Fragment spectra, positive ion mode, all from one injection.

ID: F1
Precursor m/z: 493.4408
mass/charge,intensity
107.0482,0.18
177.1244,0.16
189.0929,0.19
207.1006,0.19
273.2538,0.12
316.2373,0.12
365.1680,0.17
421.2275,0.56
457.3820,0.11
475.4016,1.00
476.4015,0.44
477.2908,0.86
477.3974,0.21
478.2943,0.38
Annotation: No confident formula. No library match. RT = 924 s

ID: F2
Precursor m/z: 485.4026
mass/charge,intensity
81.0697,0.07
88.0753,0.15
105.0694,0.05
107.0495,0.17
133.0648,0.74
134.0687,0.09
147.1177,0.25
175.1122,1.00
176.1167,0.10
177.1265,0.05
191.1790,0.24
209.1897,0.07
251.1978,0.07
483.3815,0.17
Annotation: Ion formula probably C32H53O3+. Estimated probability 0.51. RT = 909 s.
Assigned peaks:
  209.1897: C14H25O+
  191.1790: C14H23+
  175.1122: C12H15O+
  133.0648: C9H9O+
  107.0495: C7H7O+
  105.0694: C8H9+
  81.0697: C6H9+

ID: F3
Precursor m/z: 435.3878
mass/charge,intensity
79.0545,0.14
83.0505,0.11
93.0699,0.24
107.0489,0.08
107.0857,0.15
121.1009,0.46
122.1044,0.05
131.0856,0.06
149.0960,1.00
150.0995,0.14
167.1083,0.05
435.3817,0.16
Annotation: Ion C28H51O3+, likely [M+H]+ of C28H50O3; structure open. Estimated probability 0.70. RT = 911 s.
Assigned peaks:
  435.3817: C28H51O3+ precursor
  149.0960: C10H13O+
  131.0856: C10H11+
  107.0857: C8H11+
  107.0489: C7H7O+
  93.0699: C7H9+
  79.0545: C6H7+

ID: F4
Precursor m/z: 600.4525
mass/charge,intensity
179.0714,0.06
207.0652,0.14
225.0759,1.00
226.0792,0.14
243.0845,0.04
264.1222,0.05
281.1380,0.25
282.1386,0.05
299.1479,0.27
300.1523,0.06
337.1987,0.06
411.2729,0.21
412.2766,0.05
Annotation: Ion formula probably C33H62NO8+. Estimated probability 0.66. RT = 914 s.
Assigned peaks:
  411.2729: C23H39O6+ (loss of C10H23NO2)
  299.1479: C15H23O6+
  281.1380: C15H21O5+
  264.1222: C14H18NO4+
  225.0759: C11H13O5+
  207.0652: C11H11O4+
  179.0714: C10H11O3+

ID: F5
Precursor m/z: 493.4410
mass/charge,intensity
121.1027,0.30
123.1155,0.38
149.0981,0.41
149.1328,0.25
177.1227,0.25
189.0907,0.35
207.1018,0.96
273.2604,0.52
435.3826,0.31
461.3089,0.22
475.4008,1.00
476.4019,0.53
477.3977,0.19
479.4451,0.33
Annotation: No confident formula. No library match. RT = 911 s

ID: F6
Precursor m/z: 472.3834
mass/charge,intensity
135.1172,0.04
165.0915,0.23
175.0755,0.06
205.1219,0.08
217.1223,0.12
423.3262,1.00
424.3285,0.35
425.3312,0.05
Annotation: Tentatively COCc1c(O)c(C)c(C)c2c1CCC(C)(CCC=C(C)CCC=C(C)CCC=C(C)C)O2 or a related isomer (C30H46O3, [M+NH4]+). Estimated probability 0.51. RT = 915 s.
Assigned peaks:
  423.3262: C29H43O2+ (loss of CH7NO)
  217.1223: C14H17O2+
  205.1219: C13H17O2+
  175.0755: C11H11O2+
  165.0915: C10H13O2+
  135.1172: C10H15+
Structure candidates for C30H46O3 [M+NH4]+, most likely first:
  COCc1c(O)c(C)c(C)c2c1CCC(C)(CCC=C(C)CCC=C(C)CCC=C(C)C)O2 (15%)
  not listed (85%)

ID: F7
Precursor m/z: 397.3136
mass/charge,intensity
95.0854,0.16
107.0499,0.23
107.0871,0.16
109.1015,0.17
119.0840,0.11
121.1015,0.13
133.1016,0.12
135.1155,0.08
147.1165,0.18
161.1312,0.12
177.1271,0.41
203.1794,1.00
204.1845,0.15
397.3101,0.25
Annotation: Ion formula probably C27H41O2+. A better scan would help confirm this. Estimated probability 0.90. RT = 925 s.
Assigned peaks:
  397.3101: C27H41O2+ precursor
  203.1794: C15H23+ (loss of C12H18O2)
  177.1271: C12H17O+
  133.1016: C10H13+
  109.1015: C8H13+
  107.0499: C7H7O+
  95.0854: C7H11+
Structure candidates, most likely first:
  delta7-Dafachronic acid, CC(CCCC(C)C1CCC2C3=CCC4CC(=O)CCC4(C)C3CCC21C)C(=O)O as [M+H-H2O]+ (17%)
  16-Dehydroepicalcitriol, C=C1C(=CC=C2CCCC3(C)C(C(C)CCCC(C)(C)O)=CCC23)CC(O)CC1O as [M+H-H2O]+ (3%)
  C=C1CCC(O)CC1=CC=C1CCCC2(C)C1CCC2C(C)CC#CC(C)(C)O as [M+H]+ (3%)
  not listed (77%)

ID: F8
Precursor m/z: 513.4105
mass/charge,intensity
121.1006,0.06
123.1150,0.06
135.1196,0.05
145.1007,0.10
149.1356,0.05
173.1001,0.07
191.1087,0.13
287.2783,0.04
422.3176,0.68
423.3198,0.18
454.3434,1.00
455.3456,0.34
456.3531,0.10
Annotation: Low-mass fragments fit 145.1007 C11H13+. No confident formula. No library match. RT = 917 s

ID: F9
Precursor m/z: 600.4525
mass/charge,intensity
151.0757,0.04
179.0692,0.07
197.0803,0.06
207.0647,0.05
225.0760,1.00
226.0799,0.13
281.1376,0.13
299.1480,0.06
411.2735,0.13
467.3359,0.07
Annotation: Ion formula probably C33H62NO8+. Estimated probability 0.66. RT = 905 s.
Assigned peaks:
  467.3359: C27H47O6+ (loss of C6H15NO2)
  411.2735: C23H39O6+ (loss of C10H23NO2)
  299.1480: C15H23O6+
  281.1376: C15H21O5+
  225.0760: C11H13O5+
  207.0647: C11H11O4+
  197.0803: C10H13O4+
  151.0757: C9H11O2+

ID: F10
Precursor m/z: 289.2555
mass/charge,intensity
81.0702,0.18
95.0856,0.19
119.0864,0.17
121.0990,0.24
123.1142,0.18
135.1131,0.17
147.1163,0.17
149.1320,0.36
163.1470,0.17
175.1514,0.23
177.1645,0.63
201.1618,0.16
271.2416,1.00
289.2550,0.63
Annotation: Neutral losses: H2O to 271.2416. Ranked ion formulas (unconfirmed): C20H33O+ (score 0.94, explains 53%). If C20H33O+: fragment formulas: 271.2416 C20H31+, 177.1645 C13H21+, 119.0864 C9H11+, 95.0856 C7H11+, 81.0702 C6H9+. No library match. RT = 906 s

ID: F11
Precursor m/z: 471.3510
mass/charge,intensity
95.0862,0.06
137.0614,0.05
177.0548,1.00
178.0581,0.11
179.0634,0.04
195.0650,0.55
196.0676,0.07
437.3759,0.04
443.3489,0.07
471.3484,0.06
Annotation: Ion formula probably C30H47O4+. Estimated probability 0.71. RT = 904 s.
Assigned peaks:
  471.3484: C30H47O4+ precursor
  195.0650: C10H11O4+
  177.0548: C10H9O3+
  95.0862: C7H11+

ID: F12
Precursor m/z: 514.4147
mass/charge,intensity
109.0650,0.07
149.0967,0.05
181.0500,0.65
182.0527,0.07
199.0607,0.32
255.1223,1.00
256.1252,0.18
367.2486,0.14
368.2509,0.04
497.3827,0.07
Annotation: Ion C29H56NO6+, likely [M+NH4]+ of C29H52O6; structure open. Estimated probability 0.73. RT = 926 s.
Assigned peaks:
  497.3827: C29H53O6+ (loss of NH3)
  255.1223: C13H19O5+
  199.0607: C9H11O5+
  181.0500: C9H9O4+
  149.0967: C10H13O+
  109.0650: C7H9O+

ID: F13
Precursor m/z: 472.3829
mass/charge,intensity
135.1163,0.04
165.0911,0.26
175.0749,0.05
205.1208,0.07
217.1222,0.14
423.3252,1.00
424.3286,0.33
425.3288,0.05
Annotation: Tentatively COCc1c(O)c(C)c(C)c2c1CCC(C)(CCC=C(C)CCC=C(C)CCC=C(C)C)O2 or a related isomer (C30H46O3, [M+NH4]+). Estimated probability 0.51. RT = 914 s.
Assigned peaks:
  423.3252: C29H43O2+ (loss of CH7NO)
  217.1222: C14H17O2+
  175.0749: C11H11O2+
  165.0911: C10H13O2+
  135.1163: C10H15+
Structure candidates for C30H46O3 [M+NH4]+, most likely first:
  COCc1c(O)c(C)c(C)c2c1CCC(C)(CCC=C(C)CCC=C(C)CCC=C(C)C)O2 (15%)
  not listed (85%)

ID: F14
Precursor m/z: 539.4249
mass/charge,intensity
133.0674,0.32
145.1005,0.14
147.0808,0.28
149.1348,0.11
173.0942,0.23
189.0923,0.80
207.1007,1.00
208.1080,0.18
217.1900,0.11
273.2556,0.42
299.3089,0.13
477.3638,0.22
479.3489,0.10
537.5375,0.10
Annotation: No confident formula. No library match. RT = 906 s

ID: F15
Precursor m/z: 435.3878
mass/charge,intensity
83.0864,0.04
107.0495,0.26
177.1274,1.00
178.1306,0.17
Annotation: Ion formula probably C28H51O3+. A better scan would help confirm this. Estimated probability 0.80. RT = 920 s.
Assigned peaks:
  177.1274: C12H17O+
  107.0495: C7H7O+
  83.0864: C6H11+

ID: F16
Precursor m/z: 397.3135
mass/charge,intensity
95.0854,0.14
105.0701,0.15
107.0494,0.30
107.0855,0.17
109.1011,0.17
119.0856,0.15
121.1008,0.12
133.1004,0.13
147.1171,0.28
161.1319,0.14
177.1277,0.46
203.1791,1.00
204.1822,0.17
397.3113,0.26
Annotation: Ion formula probably C27H41O2+. A better scan would help confirm this. Estimated probability 0.90. RT = 926 s.
Assigned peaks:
  397.3113: C27H41O2+ precursor
  203.1791: C15H23+ (loss of C12H18O2)
  177.1277: C12H17O+
  161.1319: C12H17+
  133.1004: C10H13+
  119.0856: C9H11+
  109.1011: C8H13+
  107.0855: C8H11+
  107.0494: C7H7O+
  105.0701: C8H9+
  95.0854: C7H11+
Structure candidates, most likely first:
  delta7-Dafachronic acid, CC(CCCC(C)C1CCC2C3=CCC4CC(=O)CCC4(C)C3CCC21C)C(=O)O as [M+H-H2O]+ (17%)
  16-Dehydroepicalcitriol, C=C1C(=CC=C2CCCC3(C)C(C(C)CCCC(C)(C)O)=CCC23)CC(O)CC1O as [M+H-H2O]+ (3%)
  C=C1CCC(O)CC1=CC=C1CCCC2(C)C1CCC2C(C)CC#CC(C)(C)O as [M+H]+ (3%)
  not listed (77%)

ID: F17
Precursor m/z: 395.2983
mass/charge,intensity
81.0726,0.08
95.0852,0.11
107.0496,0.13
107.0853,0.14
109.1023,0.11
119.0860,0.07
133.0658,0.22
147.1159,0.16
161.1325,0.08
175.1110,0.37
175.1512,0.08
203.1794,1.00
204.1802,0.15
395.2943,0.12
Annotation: Low-mass fragments fit 161.1325 C12H17+, 119.0860 C9H11+, 107.0853 C8H11+, 107.0496 C7H7O+, 95.0852 C7H11+. No confident formula. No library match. RT = 904 s

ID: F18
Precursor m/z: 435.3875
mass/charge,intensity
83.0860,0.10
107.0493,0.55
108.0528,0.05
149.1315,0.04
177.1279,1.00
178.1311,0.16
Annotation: Ion formula probably C28H51O3+. A better scan would help confirm this. Estimated probability 0.80. RT = 923 s.
Assigned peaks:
  177.1279: C12H17O+
  107.0493: C7H7O+
  83.0860: C6H11+

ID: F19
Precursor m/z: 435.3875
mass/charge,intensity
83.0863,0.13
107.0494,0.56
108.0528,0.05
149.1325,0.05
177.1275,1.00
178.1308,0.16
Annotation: Ion formula probably C28H51O3+. A better scan would help confirm this. Estimated probability 0.79. RT = 924 s.
Assigned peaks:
  177.1275: C12H17O+
  107.0494: C7H7O+
  83.0863: C6H11+

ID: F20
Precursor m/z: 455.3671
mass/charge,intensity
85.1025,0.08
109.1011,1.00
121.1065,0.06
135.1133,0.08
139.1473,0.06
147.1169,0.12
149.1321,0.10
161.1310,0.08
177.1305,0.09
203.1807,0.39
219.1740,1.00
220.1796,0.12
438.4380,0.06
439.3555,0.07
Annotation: Ion formula probably C29H47N2O2+. Estimated probability 0.81. RT = 928 s.
Assigned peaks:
  219.1740: C15H23O+
  135.1133: C5H15N2O2+
  109.1011: C8H13+

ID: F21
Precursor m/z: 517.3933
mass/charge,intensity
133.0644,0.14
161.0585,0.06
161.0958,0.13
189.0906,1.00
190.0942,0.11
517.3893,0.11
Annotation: Ion formula probably C32H53O5+. Another ion of the same compound would help confirm this. Estimated probability 0.58. RT = 906 s.
Assigned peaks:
  517.3893: C32H53O5+ precursor
  189.0906: C12H13O2+
  161.0958: C11H13O+
  133.0644: C9H9O+

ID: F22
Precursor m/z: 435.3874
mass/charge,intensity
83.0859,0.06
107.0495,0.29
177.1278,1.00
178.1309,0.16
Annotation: Ion formula probably C28H51O3+. A better scan would help confirm this. Estimated probability 0.81. RT = 921 s.
Assigned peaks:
  177.1278: C12H17O+
  107.0495: C7H7O+
  83.0859: C6H11+

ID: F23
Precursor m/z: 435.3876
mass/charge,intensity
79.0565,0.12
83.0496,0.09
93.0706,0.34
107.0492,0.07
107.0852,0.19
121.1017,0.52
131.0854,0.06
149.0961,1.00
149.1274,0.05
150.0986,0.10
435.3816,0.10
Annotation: Ion C28H51O3+, likely [M+H]+ of C28H50O3; structure open. Estimated probability 0.70. RT = 913 s.
Assigned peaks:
  435.3816: C28H51O3+ precursor
  149.0961: C10H13O+
  131.0854: C10H11+
  107.0852: C8H11+
  107.0492: C7H7O+
  93.0706: C7H9+
  83.0496: C5H7O+

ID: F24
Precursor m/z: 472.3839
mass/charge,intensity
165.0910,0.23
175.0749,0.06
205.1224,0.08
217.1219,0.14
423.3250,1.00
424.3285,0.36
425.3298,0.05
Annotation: Tentatively COCc1c(O)c(C)c(C)c2c1CCC(C)(CCC=C(C)CCC=C(C)CCC=C(C)C)O2 or a related isomer (C30H46O3, [M+NH4]+). Estimated probability 0.51. RT = 918 s.
Assigned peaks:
  423.3250: C29H43O2+ (loss of CH7NO)
  217.1219: C14H17O2+
  205.1224: C13H17O2+
  175.0749: C11H11O2+
  165.0910: C10H13O2+
Structure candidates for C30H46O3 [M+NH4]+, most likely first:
  COCc1c(O)c(C)c(C)c2c1CCC(C)(CCC=C(C)CCC=C(C)CCC=C(C)C)O2 (15%)
  not listed (85%)

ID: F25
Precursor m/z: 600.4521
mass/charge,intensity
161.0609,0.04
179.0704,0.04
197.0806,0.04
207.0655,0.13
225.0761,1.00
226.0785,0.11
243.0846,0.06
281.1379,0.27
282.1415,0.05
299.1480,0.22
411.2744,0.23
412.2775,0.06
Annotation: Ion formula probably C33H62NO8+. Estimated probability 0.66. RT = 907 s.
Assigned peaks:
  411.2744: C23H39O6+ (loss of C10H23NO2)
  299.1480: C15H23O6+
  281.1379: C15H21O5+
  225.0761: C11H13O5+
  207.0655: C11H11O4+
  197.0806: C10H13O4+
  179.0704: C10H11O3+

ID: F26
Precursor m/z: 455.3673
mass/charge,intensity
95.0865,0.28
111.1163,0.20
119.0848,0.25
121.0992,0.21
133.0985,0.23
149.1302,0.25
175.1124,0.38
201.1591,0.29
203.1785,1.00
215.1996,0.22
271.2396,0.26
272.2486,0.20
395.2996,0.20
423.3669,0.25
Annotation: Low-mass fragments fit 111.1163 C8H15+. No confident formula. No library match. RT = 910 s

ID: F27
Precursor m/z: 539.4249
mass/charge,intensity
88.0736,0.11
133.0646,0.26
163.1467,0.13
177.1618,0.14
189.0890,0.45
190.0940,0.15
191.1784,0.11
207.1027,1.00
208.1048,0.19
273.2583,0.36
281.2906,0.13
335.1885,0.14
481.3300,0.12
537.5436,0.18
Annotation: Ion formula probably C34H55N2O3+. RT = 907 s

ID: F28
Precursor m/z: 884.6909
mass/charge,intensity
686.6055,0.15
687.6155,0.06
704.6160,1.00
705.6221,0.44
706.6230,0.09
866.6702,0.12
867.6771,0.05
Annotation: Tentatively the lipid HexCer 44:3;O5 (C50H93NO11, [M+H]+). Estimated probability 0.60. RT = 915 s.
Assigned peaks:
  866.6702: C50H92NO10+ (loss of H2O)
  687.6155: C41H83O7+ (loss of C9H11NO4)

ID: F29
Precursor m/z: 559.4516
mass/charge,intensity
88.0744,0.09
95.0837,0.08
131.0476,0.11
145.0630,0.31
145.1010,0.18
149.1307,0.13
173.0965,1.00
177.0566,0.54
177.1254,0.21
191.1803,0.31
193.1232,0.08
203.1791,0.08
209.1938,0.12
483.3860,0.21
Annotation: Low-mass fragments fit 145.1010 C11H13+. No confident formula. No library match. RT = 910 s

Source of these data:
Sample origin: Euphorbia hyssopifolia
Acquired on: Maxis II q-TOF
Preparation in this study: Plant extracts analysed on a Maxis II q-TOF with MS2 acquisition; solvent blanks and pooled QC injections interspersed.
Material: stem
Study: Various plant parts
Accession: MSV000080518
